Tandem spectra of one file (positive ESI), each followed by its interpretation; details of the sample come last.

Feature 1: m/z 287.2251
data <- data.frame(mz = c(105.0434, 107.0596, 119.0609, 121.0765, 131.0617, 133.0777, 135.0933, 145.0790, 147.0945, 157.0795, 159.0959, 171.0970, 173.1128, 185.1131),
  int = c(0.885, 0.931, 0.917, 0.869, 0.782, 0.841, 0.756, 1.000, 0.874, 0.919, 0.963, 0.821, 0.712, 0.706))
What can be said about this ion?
By mass alone: 121.0765 C7H9N2+, 119.0609 C7H7N2+. Observed at 6.0 min.

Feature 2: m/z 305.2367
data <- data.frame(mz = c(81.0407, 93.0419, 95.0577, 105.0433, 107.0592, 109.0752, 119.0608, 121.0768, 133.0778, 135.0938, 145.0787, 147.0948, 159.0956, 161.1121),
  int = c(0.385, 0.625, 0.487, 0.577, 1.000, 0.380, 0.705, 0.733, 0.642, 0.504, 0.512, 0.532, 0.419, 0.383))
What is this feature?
Unassigned. Observed at 6.0 min.

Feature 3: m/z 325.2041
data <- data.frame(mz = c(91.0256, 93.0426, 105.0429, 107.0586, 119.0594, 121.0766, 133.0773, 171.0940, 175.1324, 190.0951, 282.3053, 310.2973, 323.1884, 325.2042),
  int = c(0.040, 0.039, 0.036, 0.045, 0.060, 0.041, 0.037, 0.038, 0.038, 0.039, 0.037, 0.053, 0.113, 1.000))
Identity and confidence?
By mass alone: 121.0766 C7H9N2+. Observed at 6.0 min.

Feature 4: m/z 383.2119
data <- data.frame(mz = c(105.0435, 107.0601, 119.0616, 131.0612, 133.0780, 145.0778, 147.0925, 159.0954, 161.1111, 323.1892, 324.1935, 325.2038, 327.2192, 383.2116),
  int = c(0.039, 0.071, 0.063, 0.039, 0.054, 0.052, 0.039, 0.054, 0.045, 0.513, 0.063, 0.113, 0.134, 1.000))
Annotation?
Losses from the precursor: C2H4O2 to 323.1892. By mass alone: 107.0601 C6H7N2+. Observed at 6.2 min.

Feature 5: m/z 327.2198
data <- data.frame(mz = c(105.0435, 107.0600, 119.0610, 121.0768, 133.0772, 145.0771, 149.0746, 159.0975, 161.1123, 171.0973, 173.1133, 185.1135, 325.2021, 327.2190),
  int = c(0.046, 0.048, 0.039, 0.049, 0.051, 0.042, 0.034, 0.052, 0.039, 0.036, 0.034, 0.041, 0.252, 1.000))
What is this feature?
By mass alone: 119.0610 C7H7N2+, 107.0600 C6H7N2+. Observed at 6.2 min.

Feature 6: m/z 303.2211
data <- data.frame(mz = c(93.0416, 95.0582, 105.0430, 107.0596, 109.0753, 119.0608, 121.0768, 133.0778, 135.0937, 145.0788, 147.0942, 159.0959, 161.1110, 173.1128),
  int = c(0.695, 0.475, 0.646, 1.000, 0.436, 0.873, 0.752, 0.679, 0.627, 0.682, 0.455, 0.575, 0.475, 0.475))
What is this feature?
Unknown. Observed at 6.2 min.

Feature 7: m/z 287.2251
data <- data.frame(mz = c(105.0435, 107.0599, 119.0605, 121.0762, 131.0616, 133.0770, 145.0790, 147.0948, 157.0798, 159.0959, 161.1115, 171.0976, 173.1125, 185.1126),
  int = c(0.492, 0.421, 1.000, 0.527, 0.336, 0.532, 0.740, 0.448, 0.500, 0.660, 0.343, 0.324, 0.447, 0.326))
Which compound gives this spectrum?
By mass alone: 121.0762 C7H9N2+, 119.0605 C7H7N2+. Observed at 6.3 min.

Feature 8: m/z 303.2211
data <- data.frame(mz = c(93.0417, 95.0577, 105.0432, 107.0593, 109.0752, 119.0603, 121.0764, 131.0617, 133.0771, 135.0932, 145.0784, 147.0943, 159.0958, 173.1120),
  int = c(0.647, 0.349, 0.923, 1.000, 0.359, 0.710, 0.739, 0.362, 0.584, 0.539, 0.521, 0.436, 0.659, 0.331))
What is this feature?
No confident match or formula. Observed at 6.3 min.

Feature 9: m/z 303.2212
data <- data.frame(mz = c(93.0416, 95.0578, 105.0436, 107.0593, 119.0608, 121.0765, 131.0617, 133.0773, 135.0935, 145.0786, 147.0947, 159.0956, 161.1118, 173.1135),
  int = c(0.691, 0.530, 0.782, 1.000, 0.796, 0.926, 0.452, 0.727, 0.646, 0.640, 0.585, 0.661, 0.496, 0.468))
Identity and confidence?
Unassigned. Observed at 6.3 min.

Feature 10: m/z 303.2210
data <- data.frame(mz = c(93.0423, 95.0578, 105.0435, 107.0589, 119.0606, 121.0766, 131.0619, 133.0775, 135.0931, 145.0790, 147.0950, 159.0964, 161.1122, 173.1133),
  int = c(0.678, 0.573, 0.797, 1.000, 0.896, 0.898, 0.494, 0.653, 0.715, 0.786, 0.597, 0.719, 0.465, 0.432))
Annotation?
Not annotated. Observed at 6.3 min.

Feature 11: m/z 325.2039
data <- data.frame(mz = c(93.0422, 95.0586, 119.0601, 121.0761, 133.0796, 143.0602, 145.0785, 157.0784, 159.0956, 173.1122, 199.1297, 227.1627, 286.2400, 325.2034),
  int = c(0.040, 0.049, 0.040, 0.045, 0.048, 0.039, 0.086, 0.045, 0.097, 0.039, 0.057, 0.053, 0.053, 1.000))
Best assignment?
By mass alone: 143.0602 C9H7N2+, 121.0761 C7H9N2+, 119.0601 C7H7N2+. Observed at 6.4 min.

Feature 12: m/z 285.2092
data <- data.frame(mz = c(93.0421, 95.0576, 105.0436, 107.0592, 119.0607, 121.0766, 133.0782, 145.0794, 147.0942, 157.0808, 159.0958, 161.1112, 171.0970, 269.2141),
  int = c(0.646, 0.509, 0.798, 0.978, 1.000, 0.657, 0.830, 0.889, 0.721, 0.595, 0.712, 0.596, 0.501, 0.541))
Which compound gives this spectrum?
By mass alone: 121.0766 C7H9N2+, 119.0607 C7H7N2+. Observed at 6.4 min.

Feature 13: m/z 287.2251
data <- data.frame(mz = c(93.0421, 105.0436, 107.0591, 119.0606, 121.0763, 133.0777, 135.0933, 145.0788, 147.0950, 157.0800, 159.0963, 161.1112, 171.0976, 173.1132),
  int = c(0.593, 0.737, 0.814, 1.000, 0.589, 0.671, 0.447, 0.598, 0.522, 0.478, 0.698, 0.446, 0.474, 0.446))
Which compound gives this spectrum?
By mass alone: 121.0763 C7H9N2+, 119.0606 C7H7N2+. Observed at 6.4 min.

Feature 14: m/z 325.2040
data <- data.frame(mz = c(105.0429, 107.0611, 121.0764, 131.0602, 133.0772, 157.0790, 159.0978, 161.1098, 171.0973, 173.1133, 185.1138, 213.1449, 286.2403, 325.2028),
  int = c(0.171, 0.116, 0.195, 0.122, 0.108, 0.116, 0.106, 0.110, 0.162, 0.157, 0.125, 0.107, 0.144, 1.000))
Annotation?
By mass alone: 131.0602 C8H7N2+, 121.0764 C7H9N2+. Observed at 6.4 min.

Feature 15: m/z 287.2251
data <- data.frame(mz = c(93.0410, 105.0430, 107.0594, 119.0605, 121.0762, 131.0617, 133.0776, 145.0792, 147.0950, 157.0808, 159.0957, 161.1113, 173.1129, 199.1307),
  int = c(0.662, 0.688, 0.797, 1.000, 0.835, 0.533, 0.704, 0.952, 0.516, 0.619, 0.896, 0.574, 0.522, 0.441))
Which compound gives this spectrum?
By mass alone: 121.0762 C7H9N2+, 119.0605 C7H7N2+. Observed at 6.5 min.

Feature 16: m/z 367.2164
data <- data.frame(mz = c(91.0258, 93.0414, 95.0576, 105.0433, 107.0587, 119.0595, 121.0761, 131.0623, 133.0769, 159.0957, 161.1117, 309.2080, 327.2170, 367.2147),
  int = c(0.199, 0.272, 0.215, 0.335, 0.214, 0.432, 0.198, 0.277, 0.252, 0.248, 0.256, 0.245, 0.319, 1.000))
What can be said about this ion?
By mass alone: 121.0761 C7H9N2+. Observed at 6.5 min.

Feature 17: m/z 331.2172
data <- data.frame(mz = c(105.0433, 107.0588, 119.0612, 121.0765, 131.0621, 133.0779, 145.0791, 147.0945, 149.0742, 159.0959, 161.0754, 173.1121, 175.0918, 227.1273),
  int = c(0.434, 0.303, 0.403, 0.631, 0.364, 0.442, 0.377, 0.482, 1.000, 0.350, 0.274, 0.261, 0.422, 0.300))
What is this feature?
By mass alone: 121.0765 C7H9N2+. Observed at 6.5 min.

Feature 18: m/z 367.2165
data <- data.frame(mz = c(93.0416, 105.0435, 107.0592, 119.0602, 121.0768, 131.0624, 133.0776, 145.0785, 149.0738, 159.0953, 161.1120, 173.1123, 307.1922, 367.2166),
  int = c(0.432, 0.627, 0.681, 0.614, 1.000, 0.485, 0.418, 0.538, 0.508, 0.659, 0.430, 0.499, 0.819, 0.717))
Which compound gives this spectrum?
By mass alone: 119.0602 C7H7N2+. Observed at 6.6 min.

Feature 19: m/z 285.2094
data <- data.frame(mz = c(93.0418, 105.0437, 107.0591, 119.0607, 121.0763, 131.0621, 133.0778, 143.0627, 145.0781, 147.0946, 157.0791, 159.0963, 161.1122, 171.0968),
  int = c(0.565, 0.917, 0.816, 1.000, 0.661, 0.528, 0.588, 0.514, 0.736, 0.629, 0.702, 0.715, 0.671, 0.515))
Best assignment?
By mass alone: 121.0763 C7H9N2+, 119.0607 C7H7N2+. Observed at 6.6 min.

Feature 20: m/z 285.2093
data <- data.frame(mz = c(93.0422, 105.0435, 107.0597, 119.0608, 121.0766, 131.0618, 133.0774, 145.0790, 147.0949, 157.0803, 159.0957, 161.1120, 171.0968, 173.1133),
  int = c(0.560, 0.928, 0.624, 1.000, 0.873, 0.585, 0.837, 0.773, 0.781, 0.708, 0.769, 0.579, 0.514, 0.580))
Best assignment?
By mass alone: 121.0766 C7H9N2+, 119.0608 C7H7N2+. Observed at 6.6 min.

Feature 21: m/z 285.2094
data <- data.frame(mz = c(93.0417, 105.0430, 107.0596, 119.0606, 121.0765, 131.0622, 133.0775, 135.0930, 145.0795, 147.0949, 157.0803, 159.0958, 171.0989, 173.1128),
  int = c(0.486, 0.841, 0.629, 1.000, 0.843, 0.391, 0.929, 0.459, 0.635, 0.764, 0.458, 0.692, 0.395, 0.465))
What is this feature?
By mass alone: 121.0765 C7H9N2+, 119.0606 C7H7N2+. Observed at 6.6 min.

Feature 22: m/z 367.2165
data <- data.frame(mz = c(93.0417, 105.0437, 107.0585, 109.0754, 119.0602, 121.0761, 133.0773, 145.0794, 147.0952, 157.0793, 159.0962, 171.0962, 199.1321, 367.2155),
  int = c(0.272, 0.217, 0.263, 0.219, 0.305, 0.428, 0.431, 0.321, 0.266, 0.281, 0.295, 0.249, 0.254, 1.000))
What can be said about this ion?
By mass alone: 121.0761 C7H9N2+, 119.0602 C7H7N2+, 109.0754 C6H9N2+. Observed at 6.6 min.

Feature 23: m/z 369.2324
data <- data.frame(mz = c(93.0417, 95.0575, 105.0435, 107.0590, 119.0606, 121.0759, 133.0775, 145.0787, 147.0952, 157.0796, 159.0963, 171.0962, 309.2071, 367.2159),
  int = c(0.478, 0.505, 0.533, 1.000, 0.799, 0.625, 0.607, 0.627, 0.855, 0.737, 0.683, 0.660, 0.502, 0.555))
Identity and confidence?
By mass alone: 121.0759 C7H9N2+, 119.0606 C7H7N2+. Observed at 6.7 min.

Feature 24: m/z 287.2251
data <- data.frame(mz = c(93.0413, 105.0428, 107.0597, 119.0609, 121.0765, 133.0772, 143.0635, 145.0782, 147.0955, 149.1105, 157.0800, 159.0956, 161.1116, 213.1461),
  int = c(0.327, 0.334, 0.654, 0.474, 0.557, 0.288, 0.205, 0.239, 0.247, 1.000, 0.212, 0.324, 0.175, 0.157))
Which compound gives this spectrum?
By mass alone: 121.0765 C7H9N2+, 119.0609 C7H7N2+. Observed at 6.7 min.

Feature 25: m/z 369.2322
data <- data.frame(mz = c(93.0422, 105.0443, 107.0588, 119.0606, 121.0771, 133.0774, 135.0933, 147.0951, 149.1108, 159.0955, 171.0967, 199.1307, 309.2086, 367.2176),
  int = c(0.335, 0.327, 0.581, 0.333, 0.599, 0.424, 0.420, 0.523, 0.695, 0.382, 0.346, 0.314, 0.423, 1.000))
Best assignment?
By mass alone: 119.0606 C7H7N2+, 105.0443 C6H5N2+. Observed at 6.7 min.

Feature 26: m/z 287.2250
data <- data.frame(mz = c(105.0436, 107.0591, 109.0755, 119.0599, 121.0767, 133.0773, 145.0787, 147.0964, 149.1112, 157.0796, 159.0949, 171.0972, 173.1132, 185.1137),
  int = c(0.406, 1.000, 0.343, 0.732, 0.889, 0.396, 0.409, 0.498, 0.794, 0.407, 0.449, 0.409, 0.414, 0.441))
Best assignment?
No annotation. Observed at 6.7 min.

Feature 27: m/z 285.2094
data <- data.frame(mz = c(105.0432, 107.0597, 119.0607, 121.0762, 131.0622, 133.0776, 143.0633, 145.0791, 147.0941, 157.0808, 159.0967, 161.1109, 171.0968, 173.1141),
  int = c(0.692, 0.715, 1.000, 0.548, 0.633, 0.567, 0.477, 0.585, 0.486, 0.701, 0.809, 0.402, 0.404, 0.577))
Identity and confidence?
By mass alone: 121.0762 C7H9N2+, 119.0607 C7H7N2+. Observed at 6.7 min.

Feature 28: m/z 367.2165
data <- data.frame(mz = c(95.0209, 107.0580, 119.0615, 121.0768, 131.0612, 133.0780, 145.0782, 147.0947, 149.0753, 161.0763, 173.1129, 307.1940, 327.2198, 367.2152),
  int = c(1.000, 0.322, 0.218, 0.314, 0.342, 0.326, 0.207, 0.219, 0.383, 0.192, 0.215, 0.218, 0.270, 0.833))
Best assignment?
Losses from the precursor: C2H4O2 to 307.1940. Observed at 6.8 min.

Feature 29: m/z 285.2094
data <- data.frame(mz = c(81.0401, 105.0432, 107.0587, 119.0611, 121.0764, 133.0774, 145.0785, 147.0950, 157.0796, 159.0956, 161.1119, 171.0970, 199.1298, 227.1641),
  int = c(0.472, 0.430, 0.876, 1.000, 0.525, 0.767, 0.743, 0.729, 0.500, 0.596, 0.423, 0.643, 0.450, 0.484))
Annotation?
By mass alone: 121.0764 C7H9N2+. Observed at 6.8 min.

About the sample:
Organism: Sarcophyton glaucum
Mass spectrometer: maXis
Extract: dichloromethane-methanol (1:1)
Method: C18 reverse phase, ESI positive, maXis
Genotype: clade F
Latitude and longitude as deposited: 7.70 N, 134.56 E
Material: soft coral tissue, dried
Project: Sarcophyton coral samples from Palau
Keywords: coral
